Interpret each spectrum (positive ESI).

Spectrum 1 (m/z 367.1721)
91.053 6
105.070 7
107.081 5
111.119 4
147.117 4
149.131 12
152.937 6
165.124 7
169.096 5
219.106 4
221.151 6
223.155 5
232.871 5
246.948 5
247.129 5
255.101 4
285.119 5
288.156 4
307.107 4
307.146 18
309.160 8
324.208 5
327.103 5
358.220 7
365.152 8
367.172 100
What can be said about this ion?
Tentative composition C17H28NaO7+. This scan alone may not settle the call. RT 4.4 min.

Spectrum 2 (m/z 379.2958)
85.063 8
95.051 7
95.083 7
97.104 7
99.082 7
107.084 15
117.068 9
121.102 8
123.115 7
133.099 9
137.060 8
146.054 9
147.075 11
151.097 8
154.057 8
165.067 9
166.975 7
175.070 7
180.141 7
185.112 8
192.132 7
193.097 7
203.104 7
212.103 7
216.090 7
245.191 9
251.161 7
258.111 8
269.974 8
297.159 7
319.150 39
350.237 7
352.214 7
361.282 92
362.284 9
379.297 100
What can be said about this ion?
Mass differences fit H2O to 361.282. Small ions: 147.075 C5H11N2O3+, 123.115 C9H15+. RT 4.4 min.

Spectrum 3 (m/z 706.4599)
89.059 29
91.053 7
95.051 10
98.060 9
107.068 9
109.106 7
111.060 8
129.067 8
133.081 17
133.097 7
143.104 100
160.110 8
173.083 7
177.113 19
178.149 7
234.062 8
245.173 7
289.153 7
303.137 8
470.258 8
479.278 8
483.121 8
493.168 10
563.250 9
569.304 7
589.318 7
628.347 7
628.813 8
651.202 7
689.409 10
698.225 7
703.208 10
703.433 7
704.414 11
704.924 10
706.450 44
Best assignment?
Tentative composition C32H68NO15+. This scan alone may not settle the call. Some main peaks are unassigned, so the spectrum may be mixed. RT 4.4 min.

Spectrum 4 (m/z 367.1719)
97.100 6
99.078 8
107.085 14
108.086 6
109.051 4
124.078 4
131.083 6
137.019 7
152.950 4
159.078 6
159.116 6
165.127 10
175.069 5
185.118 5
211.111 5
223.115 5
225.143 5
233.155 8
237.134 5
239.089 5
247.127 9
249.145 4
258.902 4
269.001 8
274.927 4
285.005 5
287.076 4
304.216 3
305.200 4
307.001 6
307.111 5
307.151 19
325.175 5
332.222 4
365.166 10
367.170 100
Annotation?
Tentative composition C17H28NaO7+. This scan alone may not settle the call. RT 4.4 min.

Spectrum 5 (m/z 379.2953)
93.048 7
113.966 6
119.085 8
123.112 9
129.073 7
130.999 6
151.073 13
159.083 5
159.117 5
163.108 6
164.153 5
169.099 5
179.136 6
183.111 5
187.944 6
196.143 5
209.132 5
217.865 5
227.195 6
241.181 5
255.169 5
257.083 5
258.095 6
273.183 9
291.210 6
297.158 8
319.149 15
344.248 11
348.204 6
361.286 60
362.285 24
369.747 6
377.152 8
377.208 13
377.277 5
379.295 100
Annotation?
Tentative composition C22H39N2O3+. This scan alone may not settle the call. RT 4.4 min.

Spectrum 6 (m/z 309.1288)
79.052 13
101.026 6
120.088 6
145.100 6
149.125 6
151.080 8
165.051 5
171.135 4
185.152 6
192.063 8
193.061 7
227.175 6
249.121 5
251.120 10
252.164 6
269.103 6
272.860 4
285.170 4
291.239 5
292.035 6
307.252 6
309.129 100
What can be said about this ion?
Tentative composition C14H22NaO6+. This scan alone may not settle the call. RT 4.5 min.

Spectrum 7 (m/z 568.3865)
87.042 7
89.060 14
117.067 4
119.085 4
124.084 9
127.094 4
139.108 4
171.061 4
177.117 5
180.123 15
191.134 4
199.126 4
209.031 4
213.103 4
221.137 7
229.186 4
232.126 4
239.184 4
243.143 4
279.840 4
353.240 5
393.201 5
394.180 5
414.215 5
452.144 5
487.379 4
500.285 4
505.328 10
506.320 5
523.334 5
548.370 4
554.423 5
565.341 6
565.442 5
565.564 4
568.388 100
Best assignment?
Small ions: 119.085 C9H11+, 89.060 C4H9O2+. Possible markers: 89.060 (polyethylene glycol unit). RT 4.5 min.

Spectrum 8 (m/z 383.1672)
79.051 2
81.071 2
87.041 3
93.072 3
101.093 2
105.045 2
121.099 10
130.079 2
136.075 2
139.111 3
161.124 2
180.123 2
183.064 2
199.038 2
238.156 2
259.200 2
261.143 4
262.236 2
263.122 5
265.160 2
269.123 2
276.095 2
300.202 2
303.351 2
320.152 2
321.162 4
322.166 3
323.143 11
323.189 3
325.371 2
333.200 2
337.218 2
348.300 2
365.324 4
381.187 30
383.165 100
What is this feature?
Tentative composition C17H28NaO8+. RT 4.6 min.

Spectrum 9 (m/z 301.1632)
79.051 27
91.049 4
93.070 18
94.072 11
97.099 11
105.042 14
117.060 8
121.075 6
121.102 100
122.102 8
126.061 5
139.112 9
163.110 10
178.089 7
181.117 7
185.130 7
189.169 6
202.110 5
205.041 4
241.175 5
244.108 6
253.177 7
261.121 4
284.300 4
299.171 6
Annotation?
Likely formula C15H24O6 ([M+H]+, ion C15H25O6+). RT 4.6 min.

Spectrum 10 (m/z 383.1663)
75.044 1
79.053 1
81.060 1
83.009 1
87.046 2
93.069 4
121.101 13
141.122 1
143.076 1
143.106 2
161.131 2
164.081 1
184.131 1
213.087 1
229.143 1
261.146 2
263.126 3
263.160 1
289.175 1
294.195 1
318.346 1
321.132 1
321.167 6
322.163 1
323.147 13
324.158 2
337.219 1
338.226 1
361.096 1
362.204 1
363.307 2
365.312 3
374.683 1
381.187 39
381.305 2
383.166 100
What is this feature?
Likely formula C17H28O8 ([M+Na]+, ion C17H28NaO8+). RT 4.6 min.

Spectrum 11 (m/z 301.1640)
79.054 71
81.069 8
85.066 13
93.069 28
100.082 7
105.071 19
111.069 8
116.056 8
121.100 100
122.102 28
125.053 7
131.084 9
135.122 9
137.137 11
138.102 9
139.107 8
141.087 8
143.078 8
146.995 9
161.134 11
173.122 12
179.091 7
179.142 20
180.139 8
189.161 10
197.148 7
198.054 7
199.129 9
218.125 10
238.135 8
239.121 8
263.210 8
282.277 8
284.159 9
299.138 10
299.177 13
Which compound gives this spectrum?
Tentative composition C15H25O6+. RT 4.6 min.
Assigned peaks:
- 79.054 C6H7+
- 81.069 C6H9+
- 93.069 C7H9+
- 121.100 C9H13+
- 131.084 C10H11+
- 179.091 C7H15O5+
- 179.142 C12H19O+

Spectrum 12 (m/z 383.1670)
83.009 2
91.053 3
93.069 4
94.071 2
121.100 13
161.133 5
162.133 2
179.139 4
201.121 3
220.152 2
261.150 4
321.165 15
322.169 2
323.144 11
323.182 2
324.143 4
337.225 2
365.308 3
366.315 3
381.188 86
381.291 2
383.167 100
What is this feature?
Likely formula C17H28O8 ([M+Na]+, ion C17H28NaO8+). RT 4.6 min.

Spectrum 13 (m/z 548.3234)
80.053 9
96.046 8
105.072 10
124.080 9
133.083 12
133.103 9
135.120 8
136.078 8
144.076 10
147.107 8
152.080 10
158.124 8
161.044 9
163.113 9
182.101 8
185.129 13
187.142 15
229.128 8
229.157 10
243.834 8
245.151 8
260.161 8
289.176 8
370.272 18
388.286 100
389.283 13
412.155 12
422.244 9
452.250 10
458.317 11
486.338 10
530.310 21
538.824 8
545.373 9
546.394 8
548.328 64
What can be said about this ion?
Mass differences fit H2O to 530.310. Small ions: 152.080 C7H10N3O+. RT 4.6 min.

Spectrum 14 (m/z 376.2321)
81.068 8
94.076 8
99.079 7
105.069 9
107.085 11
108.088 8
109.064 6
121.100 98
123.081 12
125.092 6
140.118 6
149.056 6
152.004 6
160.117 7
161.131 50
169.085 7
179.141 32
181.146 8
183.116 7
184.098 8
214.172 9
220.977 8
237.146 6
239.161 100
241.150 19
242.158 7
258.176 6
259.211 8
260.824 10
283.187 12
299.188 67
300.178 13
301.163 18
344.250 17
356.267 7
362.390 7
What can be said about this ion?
Tentative composition C18H34NO7+. RT 4.7 min.
Candidates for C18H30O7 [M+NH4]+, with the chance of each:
- 21% COC(=O)C1(C)CC(C)C(C)C(C(C)C(COC(C)=O)OC(C)=O)O1
- 11% CCC(OC(C)=O)C(C)C1OC(OC(C)=O)(C(=O)OC)CC(C)C1C
- 7% COC(=O)C1(OC(C)=O)CC(C)C(C)C(C(C)C(C)COC(C)=O)O1
- 61% none of these
Assigned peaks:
- 99.079 C6H11O+
- 105.069 C8H9+
- 107.085 C8H11+
- 109.064 C7H9O+
- 121.100 C9H13+
- 161.131 C12H17+
- 169.085 C9H13O3+
- 179.141 C12H19O+
- 183.116 C14H15+
- 239.161 C14H23O3+
- 283.187 C16H27O4+
- 300.178 C15H26NO5+
- 301.163 C15H25O6+

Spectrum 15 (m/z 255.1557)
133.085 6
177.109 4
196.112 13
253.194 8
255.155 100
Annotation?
Tentative composition C12H24NaO4+. This scan alone may not settle the call. RT 4.7 min.

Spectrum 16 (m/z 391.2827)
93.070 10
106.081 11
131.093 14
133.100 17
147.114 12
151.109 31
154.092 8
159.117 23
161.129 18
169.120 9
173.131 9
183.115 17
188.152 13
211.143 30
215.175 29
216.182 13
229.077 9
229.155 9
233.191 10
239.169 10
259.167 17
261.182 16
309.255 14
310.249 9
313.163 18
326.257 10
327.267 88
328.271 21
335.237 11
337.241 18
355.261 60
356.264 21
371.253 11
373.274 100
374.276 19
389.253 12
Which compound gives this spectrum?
Composition C24H39O4+; not identified further. This scan alone may not settle the call. RT 4.7 min.

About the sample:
Species: Homo sapiens
Acquired on: maXis impact HD
Preparation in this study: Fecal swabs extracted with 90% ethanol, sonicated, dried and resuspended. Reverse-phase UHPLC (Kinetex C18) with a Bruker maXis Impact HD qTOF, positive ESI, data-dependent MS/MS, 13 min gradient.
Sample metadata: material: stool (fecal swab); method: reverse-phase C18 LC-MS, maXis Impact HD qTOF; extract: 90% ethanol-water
Dataset: American Gut Phase 1 - Metabolomics
Tags: human, stool, fecal, metabolome
MassIVE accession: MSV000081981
